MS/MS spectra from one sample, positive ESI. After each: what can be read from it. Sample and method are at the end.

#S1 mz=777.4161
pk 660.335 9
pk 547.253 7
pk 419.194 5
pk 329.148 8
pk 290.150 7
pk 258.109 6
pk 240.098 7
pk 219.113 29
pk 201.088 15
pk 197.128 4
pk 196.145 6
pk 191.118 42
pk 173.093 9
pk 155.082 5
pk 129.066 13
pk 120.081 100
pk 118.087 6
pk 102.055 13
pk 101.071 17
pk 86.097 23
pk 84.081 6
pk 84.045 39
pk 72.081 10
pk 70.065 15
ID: Ion C36H57N8O11+, likely [M+H]+ of C36H56N8O11; structure open. Estimated probability 0.73. tR 253 s.

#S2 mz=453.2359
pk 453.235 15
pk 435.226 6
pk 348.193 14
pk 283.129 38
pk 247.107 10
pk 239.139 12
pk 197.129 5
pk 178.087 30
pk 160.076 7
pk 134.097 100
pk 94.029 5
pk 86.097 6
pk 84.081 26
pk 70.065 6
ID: Ion formula probably C21H33N4O7+. Estimated probability 0.63. tR 247 s.

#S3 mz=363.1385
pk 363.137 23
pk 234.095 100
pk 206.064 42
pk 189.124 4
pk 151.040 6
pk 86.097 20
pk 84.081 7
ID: Ion formula probably C18H23N2O4S+. A better scan would help confirm this. Estimated probability 0.80. tR 252 s.

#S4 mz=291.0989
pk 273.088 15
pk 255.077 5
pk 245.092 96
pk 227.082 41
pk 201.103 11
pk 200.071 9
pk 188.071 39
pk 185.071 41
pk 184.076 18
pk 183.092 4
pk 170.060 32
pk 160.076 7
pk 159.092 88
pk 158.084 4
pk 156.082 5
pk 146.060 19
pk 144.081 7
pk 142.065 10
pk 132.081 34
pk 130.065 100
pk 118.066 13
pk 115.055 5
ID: Main product ions: 245.092 C13H13N2O3+, 185.071 C11H9N2O+, 159.092 C10H11N2+, 130.065 C9H8N+. Tentatively Malonyltryptophan, O=C(O)CC(=O)NC(Cc1c[nH]c2ccccc12)C(=O)O (C14H14N2O5, [M+H]+). Estimated probability 0.68. tR 245 s.
Structure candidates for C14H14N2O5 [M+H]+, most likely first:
Malonyltryptophan, O=C(O)CC(=O)NC(Cc1c[nH]c2ccccc12)C(=O)O, p=68%
something else, p=32%

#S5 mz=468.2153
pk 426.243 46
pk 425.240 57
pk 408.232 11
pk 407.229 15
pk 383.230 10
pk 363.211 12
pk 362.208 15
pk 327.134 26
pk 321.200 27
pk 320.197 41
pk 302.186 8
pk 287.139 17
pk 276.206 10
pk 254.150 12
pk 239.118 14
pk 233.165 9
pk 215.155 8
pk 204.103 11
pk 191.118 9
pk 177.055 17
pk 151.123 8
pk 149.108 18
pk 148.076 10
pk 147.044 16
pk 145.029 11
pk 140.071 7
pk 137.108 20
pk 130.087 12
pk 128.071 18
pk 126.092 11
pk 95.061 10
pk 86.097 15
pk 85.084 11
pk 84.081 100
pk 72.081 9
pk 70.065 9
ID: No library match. Formula: undetermined. Low-mass fragments fit 149.108 C9H13N2+, 137.108 C8H13N2+, 128.071 C6H10NO2+, 86.097 C5H12N+, 84.081 C5H10N+. Commonly read as 86.097 (leucine or isoleucine immonium), 84.081 (lysine or pipecolate immonium), though other structures fit. tR 247 s.

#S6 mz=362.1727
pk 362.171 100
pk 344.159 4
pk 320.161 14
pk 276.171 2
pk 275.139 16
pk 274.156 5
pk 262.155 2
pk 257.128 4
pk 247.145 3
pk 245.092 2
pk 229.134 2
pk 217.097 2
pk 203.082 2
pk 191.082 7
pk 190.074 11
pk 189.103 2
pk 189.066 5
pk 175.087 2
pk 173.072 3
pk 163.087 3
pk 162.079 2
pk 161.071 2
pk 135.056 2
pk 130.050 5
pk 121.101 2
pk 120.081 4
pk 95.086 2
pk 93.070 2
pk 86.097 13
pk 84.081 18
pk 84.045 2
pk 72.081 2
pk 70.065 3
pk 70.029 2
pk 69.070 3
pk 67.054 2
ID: Ion formula probably C18H24N3O5+. Estimated probability 0.59. tR 249 s.

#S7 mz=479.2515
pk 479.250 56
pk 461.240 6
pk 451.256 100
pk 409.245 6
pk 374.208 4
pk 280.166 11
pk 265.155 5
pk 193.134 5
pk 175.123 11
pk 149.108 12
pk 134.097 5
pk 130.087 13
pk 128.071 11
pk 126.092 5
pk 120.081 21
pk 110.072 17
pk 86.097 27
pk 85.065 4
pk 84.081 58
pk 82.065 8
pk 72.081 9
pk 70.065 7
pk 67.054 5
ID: Ion formula probably C21H36N4NaO7+. This ion alone may not settle the call. Estimated probability 0.65. tR 249 s.

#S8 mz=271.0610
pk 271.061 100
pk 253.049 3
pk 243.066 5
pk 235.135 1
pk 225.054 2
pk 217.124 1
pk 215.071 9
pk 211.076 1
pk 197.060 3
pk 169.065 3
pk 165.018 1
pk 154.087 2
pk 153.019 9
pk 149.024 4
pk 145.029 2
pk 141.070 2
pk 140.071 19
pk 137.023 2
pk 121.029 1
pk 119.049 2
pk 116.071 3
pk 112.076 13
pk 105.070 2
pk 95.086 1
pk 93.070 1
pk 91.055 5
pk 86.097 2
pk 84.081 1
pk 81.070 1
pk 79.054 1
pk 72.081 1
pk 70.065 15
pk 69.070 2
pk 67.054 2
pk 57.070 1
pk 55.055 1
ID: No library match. Formula: undetermined. Neutral losses: H2O to 253.049, CO to 243.066, CH2O2 to 225.054, C2H2O3 to 197.060. Low-mass fragments fit 140.071 C7H10NO2+, 116.071 C5H10NO2+, 112.076 C6H10NO+, 91.055 C7H7+, 70.065 C4H8N+. Commonly read as 91.055 (benzyl or tropylium), 70.065 (proline immonium), though other structures fit. tR 253 s.

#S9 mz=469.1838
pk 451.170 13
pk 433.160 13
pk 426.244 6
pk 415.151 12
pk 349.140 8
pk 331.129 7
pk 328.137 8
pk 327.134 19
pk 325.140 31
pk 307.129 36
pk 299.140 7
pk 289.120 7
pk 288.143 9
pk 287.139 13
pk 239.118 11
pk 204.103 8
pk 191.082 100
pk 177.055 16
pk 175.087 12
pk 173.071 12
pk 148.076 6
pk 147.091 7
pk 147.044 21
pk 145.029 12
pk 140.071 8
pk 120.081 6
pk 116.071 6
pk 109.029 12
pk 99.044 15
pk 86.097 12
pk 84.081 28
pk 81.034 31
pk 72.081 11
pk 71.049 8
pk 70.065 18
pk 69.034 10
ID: Ion formula probably C21H29N2O10+. Estimated probability 0.54. tR 246 s.

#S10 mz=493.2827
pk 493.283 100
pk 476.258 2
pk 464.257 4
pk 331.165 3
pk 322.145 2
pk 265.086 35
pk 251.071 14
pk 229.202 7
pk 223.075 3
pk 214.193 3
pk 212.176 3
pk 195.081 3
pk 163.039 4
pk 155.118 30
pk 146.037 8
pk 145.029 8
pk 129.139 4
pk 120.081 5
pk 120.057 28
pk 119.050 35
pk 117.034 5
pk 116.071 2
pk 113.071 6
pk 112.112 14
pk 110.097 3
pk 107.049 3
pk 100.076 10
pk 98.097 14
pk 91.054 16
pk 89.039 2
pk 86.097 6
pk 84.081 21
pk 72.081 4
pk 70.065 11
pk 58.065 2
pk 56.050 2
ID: Assigned ions: 265.086 C17H13O3+, 155.118 C8H15N2O+, 119.050 C8H7O+, 84.081 C5H10N+. Ion C28H37N4O4+, likely [M+H]+ of C28H36N4O4; structure open. Estimated probability 0.77. tR 251 s.
Structure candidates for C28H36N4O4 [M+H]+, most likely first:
O=C1C2c3cc(ccc3OC2c2ccc(O)cc2)C2CC(O)=NCCCN1CCCCNCCCN2, p=24%
O=C1CC2NCCCNCCCCN(CCCN1)C(=O)C=Cc1ccc(O)c(c1)Oc1ccc2cc1, p=20%
O=C1CC2NCCCNCCCCN(CCCN1)C(=O)C1c3c(cccc32)OC1c1ccc(O)cc1, p=6%
O=C1CC2NCCCCNCCCN(CCCN1)C(=O)C1c3cc2ccc3OC1c1ccc(O)cc1, p=3%
something else, p=47%

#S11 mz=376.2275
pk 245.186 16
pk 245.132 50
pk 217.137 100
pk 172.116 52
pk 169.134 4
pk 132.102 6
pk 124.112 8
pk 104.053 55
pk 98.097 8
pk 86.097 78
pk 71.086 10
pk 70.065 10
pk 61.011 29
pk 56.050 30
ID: Tentatively Leu-Ile-Met, CCC(C)C(NC(=O)C(N)CC(C)C)C(=O)NC(CCSC)C(=O)O or a related isomer (C17H33N3O4S, [M+H]+). A better scan would help confirm this. Estimated probability 0.51. tR 255 s.

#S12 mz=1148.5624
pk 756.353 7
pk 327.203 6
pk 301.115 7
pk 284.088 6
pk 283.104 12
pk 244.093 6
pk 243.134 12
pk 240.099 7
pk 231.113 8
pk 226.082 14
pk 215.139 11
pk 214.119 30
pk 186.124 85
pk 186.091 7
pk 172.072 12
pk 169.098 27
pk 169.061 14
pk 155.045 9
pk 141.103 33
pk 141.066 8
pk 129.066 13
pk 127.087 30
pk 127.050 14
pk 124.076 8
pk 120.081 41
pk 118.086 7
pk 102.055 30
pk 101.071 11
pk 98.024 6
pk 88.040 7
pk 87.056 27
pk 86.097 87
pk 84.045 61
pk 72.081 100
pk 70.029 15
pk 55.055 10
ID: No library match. Formula: undetermined. Low-mass fragments fit 141.103 C7H13N2O+, 120.081 C8H10N+, 86.097 C5H12N+, 84.045 C4H6NO+, 72.081 C4H10N+. Commonly read as 120.081 (phenylalanine immonium), 86.097 (leucine or isoleucine immonium), 84.045 (glutamate or glutamine fragment), though other structures fit. tR 249 s.

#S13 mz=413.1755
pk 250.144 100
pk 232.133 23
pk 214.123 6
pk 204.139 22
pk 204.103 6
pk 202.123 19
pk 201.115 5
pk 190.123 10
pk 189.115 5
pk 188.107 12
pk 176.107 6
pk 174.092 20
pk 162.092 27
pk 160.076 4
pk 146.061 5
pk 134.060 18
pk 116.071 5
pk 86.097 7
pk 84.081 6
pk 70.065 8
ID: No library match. Ranked ion formulas (unconfirmed): C19H29N2O6S+ (100% of fragment height); C22H26ClN4O2+ (100% of fragment height). The first would be C19H28N2O6S as [M+H]+. Low-mass fragments fit 86.097 C5H12N+, 84.081 C5H10N+, 70.065 C4H8N+. tR 247 s.

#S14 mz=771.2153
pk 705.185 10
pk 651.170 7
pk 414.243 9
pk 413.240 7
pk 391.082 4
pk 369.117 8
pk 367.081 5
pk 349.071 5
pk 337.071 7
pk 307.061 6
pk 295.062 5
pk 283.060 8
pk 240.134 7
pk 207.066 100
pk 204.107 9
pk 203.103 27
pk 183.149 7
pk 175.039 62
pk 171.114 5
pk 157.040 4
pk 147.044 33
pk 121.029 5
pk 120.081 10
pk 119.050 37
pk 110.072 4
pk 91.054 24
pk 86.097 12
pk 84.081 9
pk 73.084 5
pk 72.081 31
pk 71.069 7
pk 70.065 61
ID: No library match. Formula: undetermined. Low-mass fragments fit 120.081 C8H10N+, 91.054 C7H7+, 86.097 C5H12N+, 72.081 C4H10N+, 70.065 C4H8N+. Commonly read as 91.054 (benzyl or tropylium), 70.065 (proline immonium), though other structures fit. tR 245 s.

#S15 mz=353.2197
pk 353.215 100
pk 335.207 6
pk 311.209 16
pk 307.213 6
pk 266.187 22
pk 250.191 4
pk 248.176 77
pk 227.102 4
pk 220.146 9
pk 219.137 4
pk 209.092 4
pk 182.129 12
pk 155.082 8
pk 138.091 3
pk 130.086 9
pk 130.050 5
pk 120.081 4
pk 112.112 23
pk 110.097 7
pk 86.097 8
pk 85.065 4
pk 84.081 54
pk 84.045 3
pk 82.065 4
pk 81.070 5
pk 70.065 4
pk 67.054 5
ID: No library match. Ranked ion formulas (unconfirmed): C17H29N4O4+ (100% of fragment height). The first would be C17H28N4O4 as [M+H]+. Neutral losses: C2H2O to 311.209. Low-mass fragments fit 155.082 C7H11N2O2+, 130.086 C6H12NO2+, 112.112 C7H14N+, 86.097 C5H12N+, 84.081 C5H10N+. Commonly read as 84.081 (lysine or pipecolate immonium), though other structures fit. tR 250 s.

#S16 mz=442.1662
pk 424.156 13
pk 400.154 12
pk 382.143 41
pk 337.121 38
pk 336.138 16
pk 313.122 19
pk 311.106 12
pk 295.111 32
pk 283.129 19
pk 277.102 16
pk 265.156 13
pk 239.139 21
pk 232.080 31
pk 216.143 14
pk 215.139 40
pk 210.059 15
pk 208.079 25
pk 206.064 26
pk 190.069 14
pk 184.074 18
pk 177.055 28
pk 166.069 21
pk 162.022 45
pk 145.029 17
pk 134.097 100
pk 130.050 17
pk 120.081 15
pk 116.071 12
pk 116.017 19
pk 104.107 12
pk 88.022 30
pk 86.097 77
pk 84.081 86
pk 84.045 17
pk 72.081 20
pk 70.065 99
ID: Ion C19H28N3O7S+, likely [M+H]+ of C19H27N3O7S; structure open. Estimated probability 0.81. tR 253 s.

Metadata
Sample origin: Mus musculus
Acquired on: Q Exactive
Run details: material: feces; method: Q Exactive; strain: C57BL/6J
Data set: Hyperglycemic Gut Antibiotic Resilience
